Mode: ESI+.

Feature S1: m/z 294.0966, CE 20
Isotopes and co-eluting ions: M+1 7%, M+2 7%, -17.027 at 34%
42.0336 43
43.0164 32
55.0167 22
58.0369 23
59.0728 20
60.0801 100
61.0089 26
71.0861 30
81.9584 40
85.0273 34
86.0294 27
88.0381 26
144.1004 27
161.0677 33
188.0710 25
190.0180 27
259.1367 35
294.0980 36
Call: Fragments with one fitting formula: 88.0381 C3H6NO2+, 71.0861 C5H11+, 60.0801 C3H10N+, 55.0167 C3H3O+, 43.0164 C2H3O+, 42.0336 C2H4N+. tR 3.4 min.

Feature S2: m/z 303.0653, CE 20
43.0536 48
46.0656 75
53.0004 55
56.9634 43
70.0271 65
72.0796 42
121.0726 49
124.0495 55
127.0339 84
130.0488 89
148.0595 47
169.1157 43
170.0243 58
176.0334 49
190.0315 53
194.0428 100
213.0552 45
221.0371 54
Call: Mass differences fit C6H8O6 to 127.0339. Fragments with one fitting formula: 72.0796 C4H10N+, 70.0271 C3H4NO+, 46.0656 C2H8N+, 43.0536 C3H7+. tR 3.7 min.

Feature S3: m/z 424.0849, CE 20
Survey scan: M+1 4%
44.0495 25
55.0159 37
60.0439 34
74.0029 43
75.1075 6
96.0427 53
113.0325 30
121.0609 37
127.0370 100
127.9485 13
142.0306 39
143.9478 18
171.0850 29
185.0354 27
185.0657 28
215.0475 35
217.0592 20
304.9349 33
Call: Fragments with one fitting formula: 113.0325 C4H5N2O2+, 60.0439 C2H6NO+, 55.0159 C3H3O+, 44.0495 C2H6N+. tR 3.6 min.

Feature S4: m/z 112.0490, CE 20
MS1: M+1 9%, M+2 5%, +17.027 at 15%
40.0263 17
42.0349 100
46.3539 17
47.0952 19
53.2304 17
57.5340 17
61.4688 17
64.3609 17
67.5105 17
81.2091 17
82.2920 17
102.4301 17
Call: Composition C4H6N3O+; not identified further. This scan alone may not settle the call. Some main peaks are unassigned, so the spectrum may be mixed. tR 3.4 min.

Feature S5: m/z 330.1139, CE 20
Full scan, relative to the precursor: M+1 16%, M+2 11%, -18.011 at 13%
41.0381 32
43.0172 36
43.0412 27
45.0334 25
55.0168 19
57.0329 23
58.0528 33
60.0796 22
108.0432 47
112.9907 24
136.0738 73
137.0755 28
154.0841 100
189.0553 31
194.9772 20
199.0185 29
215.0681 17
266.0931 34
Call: Ion formula probably C12H21NNaO8+. Another ion of the same compound would help confirm this. tR 3.5 min.
Assigned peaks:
41.0381 = C3H5+
43.0172 = C2H3O+
45.0334 = C2H5O+
57.0329 = C3H5O+
60.0796 = C3H10N+
154.0841 = C6H13NNaO2+
189.0553 = C11H9O3+
199.0185 = C6H8NaO6+

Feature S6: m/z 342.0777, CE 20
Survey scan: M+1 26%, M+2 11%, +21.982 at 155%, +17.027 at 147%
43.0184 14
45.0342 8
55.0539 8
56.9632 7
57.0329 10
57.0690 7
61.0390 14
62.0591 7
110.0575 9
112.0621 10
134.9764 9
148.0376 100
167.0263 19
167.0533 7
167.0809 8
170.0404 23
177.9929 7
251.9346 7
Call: Ion formula probably C14H16NO9+. This scan alone may not settle the call. tR 3.6 min.
Assigned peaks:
43.0184 = C2H3O+
45.0342 = C2H5O+
55.0539 = C4H7+
57.0329 = C3H5O+
57.0690 = C4H9+
62.0591 = C2H8NO+
148.0376 = C8H6NO2+
167.0533 = C5H11O6+

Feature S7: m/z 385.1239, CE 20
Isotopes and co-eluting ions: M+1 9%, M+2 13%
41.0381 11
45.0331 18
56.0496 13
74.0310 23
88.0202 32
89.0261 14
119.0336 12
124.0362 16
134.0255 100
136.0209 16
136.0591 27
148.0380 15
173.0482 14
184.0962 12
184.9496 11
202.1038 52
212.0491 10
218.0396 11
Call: Tentatively S-adenosylhomocysteine, Nc1ncnc2c1ncn2C1OC(CSCCC(N)C(=O)O)C(O)C1O (C14H20N6O5S, [M+H]+). Class: 5'-deoxyribonucleosides. tR 3.7 min.
Assigned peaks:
41.0381 = C3H5+
45.0331 = C2H5O+
56.0496 = C3H6N+
88.0202 = C3H6NS+
134.0255 = C4H8NO2S+
136.0209 = C7H6NS+
136.0591 = C4H10NO4+
148.0380 = C8H6NO2+
173.0482 = C5H9N4OS+
184.0962 = C9H14NO3+
Ranked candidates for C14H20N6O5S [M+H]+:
S-adenosylhomocysteine, Nc1ncnc2c1ncn2C1OC(CSCCC(N)C(=O)O)C(O)C1O (0.61)
none of these (0.39)

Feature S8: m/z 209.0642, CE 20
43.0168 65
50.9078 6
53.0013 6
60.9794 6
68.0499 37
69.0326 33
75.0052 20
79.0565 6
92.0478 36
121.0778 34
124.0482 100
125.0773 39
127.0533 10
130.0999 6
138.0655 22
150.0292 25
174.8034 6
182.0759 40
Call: Fragments with one fitting formula: 43.0168 C2H3O+. tR 3.5 min.

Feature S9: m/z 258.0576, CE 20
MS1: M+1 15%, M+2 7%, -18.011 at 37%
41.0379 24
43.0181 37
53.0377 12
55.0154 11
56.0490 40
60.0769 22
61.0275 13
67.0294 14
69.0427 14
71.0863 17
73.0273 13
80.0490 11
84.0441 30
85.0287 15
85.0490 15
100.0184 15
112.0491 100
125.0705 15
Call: Fragments with one fitting formula: 85.0287 C4H5O2+, 73.0273 C3H5O2+, 71.0863 C5H11+, 69.0427 C3H5N2+, 67.0294 C3H3N2+, 61.0275 C2H5O2+, 56.0490 C3H6N+, 43.0181 C2H3O+, 41.0379 C3H5+. tR 3.5 min.

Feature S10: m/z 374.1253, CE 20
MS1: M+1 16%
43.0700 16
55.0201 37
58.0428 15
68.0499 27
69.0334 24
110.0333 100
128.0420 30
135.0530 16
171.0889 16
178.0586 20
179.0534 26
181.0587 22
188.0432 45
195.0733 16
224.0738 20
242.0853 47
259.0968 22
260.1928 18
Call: Mass differences fit C5H8O4 to 242.0853. Fragments with one fitting formula: 68.0499 C4H6N+. tR 3.6 min.

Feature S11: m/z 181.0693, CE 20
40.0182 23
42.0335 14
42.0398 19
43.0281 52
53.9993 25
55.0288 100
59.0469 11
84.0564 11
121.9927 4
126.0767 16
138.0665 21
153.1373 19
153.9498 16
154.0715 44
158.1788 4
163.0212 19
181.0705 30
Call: Likely formula C7H8N4O2 ([M+H]+, ion C7H9N4O2+). This scan alone may not settle the call. tR 3.5 min.
Assigned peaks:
40.0182 = C2H2N+
42.0335 = C2H4N+
55.0288 = C2H3N2+
138.0665 = C6H8N3O+
181.0705 = precursor
Ranked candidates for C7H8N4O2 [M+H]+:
Paraxanthine, Cn1c(O)nc2ncn(C)c2c1=O (0.35)
Theophylline, Cn1c(=O)c2[nH]cnc2n(C)c1=O (0.04)
Cn1c2ncnc-2c(O)n(C)c1=O (0.03)
none of these (0.58)

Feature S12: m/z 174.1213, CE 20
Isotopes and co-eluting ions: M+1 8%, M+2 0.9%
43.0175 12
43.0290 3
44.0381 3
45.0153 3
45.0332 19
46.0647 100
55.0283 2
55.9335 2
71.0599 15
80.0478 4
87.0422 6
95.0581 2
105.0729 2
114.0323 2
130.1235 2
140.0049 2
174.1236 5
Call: Likely formula C7H15N3O2 ([M+H]+, ion C7H16N3O2+). Class: Carboxylic acids and derivatives. tR 3.4 min.
Assigned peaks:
43.0175 = C2H3O+
45.0332 = C2H5O+
46.0647 = C2H8N+
71.0599 = C3H7N2+
174.1236 = precursor
Ranked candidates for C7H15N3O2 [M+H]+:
4-[[amino(dimethylamino)methylidene]amino]butanoic acid, CN(C)C(N)=NCCCC(=O)O (0.45)
none of these (0.55)

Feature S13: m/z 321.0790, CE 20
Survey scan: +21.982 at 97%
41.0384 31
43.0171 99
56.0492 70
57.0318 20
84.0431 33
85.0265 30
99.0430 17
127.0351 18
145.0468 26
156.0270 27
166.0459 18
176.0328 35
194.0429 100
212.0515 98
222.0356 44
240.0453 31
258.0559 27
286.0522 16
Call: Ion formula probably C13H18KN2O5+. Another ion of the same compound would help confirm this. tR 3.6 min.
Assigned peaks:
41.0384 = C3H5+
43.0171 = C2H3O+
56.0492 = C3H6N+
57.0318 = C3H5O+
84.0431 = C4H6NO+
85.0265 = C4H5O2+
99.0430 = C5H7O2+
156.0270 = C6H6NO4+
194.0429 = C9H8NO4+

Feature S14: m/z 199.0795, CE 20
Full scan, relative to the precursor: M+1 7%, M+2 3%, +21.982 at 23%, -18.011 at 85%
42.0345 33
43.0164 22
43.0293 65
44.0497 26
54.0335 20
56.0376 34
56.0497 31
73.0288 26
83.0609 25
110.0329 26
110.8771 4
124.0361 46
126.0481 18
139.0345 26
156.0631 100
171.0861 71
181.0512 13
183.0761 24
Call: Likely formula C7H10N4O3 ([M+H]+, ion C7H11N4O3+). This scan alone may not settle the call. tR 3.6 min.
Assigned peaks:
42.0345 = C2H4N+
44.0497 = C2H6N+
54.0335 = C3H4N+
56.0497 = C3H6N+
73.0288 = C3H5O2+
83.0609 = C4H7N2+
110.0329 = C4H4N3O+
171.0861 = C6H11N4O2+
Ranked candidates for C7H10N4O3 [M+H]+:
N-(2-amino-4,6-dimethoxypyrimidin-5-yl)formamide, COc1nc(N)nc(OC)c1NC=O (0.09)
6-Amino-5-(N-methylformylamino)-1-methyluracil, CN(C=O)c1c(N)n(C)c(=O)[nH]c1=O (0.03)
none of these (0.88)

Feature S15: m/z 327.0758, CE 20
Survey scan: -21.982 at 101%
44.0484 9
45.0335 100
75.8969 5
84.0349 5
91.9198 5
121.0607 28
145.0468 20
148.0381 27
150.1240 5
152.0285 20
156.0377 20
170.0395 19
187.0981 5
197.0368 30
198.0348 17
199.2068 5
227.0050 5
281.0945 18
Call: Mass differences fit C5H7NO3 to 198.0348. Fragments with one fitting formula: 45.0335 C2H5O+, 44.0484 C2H6N+. tR 3.4 min.

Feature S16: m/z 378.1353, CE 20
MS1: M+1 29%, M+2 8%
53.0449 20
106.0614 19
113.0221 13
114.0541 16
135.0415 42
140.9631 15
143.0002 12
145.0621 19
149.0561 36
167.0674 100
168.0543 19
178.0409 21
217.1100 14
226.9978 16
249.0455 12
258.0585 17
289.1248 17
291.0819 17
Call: Ion formula probably C15H24NO10+. This scan alone may not settle the call. Some main peaks are unassigned, so the spectrum may be mixed. tR 3.7 min.

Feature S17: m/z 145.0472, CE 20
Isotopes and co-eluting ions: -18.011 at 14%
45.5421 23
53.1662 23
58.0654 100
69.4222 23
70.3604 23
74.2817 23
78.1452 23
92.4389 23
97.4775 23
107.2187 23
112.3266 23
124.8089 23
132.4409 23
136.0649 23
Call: Composition C6H9O4+; not identified further. This scan alone may not settle the call. Some main peaks are unassigned, so the spectrum may be mixed. tR 3.5 min.

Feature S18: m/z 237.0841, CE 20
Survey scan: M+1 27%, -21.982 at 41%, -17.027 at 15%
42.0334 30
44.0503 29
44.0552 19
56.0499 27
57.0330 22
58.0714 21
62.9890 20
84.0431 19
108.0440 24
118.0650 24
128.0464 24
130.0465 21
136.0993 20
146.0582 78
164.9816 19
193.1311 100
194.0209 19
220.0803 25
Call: Ion formula probably C11H13N2O4+. This scan alone may not settle the call. tR 3.4 min.
Assigned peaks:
42.0334 = C2H4N+
44.0503 = C2H6N+
56.0499 = C3H6N+
57.0330 = C3H5O+
84.0431 = C4H6NO+
108.0440 = C6H6NO+
118.0650 = C8H8N+
146.0582 = C9H8NO+
Ranked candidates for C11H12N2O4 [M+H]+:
Formylkynurenine, NC(CC(=O)c1ccccc1NC=O)C(=O)O (0.11)
none of these (0.89)

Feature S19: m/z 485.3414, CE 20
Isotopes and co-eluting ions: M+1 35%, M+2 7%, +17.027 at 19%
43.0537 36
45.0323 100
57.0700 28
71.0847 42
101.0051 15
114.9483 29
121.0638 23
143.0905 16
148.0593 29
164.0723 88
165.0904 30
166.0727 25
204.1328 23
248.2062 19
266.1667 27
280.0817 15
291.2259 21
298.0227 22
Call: Fragments with one fitting formula: 71.0847 C5H11+, 57.0700 C4H9+, 45.0323 C2H5O+, 43.0537 C3H7+. tR 3.5 min.

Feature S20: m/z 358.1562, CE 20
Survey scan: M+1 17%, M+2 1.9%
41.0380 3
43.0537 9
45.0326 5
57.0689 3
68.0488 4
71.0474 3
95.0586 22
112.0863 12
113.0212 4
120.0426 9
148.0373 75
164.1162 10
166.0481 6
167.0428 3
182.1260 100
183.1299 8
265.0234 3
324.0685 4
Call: Mass differences fit C6H8O6 to 182.1260. Fragments with one fitting formula: 45.0326 C2H5O+, 43.0537 C3H7+. tR 3.6 min.

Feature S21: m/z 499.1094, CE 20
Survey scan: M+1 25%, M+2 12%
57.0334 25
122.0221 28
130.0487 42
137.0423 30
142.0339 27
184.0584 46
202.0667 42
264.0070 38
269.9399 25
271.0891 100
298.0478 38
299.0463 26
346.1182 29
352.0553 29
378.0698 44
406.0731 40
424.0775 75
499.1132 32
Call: Mass differences fit C2H5NO2 to 424.0775. Fragments with one fitting formula: 57.0334 C3H5O+. Formula candidates: C19H23N4O10S+ 0.10. tR 3.6 min.

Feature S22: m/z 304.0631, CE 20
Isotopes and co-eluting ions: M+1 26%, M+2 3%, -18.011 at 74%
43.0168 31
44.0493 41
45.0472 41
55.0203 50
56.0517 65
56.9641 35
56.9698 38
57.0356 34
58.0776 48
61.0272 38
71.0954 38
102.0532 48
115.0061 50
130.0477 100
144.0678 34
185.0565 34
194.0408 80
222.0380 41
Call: Composition C11H14NO9+; not identified further. Another ion of the same compound would help confirm this. tR 3.7 min.

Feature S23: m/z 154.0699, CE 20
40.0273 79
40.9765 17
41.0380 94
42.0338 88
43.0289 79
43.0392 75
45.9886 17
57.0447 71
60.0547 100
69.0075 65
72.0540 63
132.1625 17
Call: Fragments with one fitting formula: 69.0075 C2HN2O+, 57.0447 C2H5N2+, 42.0338 C2H4N+, 41.0380 C3H5+. Formula candidates: C5H8N5O+ 0.15. tR 3.5 min.

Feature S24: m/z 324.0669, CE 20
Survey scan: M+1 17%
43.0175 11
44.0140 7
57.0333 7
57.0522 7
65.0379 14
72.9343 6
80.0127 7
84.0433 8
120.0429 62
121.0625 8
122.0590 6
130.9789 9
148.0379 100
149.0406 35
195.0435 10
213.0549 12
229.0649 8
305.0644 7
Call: Mass differences fit C6H8O6 to 148.0379. Fragments with one fitting formula: 57.0333 C3H5O+, 43.0175 C2H3O+. Formula candidates: C18H14NO3S+ 0.46. tR 3.6 min.

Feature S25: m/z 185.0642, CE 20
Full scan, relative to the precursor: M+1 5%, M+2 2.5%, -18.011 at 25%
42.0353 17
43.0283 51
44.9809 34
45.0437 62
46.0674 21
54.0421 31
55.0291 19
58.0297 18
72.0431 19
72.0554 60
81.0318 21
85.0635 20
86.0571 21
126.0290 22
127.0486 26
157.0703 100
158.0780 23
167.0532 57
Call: Likely formula C6H8N4O3 ([M+H]+, ion C6H9N4O3+). Class: Diazines. This scan alone may not settle the call. tR 3.5 min.
Assigned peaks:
42.0353 = C2H4N+
55.0291 = C2H3N2+
58.0297 = C2H4NO+
72.0431 = C3H6NO+
126.0290 = C4H4N3O2+
127.0486 = C5H7N2O2+
157.0703 = C5H9N4O2+

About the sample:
Organism or sample type: Homo sapiens
Mass spectrometer: Bruker TIMS tof MS
Study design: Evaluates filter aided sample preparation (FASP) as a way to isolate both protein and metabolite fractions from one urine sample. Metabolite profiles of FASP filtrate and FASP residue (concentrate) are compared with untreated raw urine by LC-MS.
Sample: material: urine; extract: FASP filtrate; factor: Metabolite peak Area; sample source: Urine; chromatography: Reversed phase; Bruker Intensity Solo 1.8 C18-2 (2.1 × 100 mm 1.8 μm 90 Å)
Study: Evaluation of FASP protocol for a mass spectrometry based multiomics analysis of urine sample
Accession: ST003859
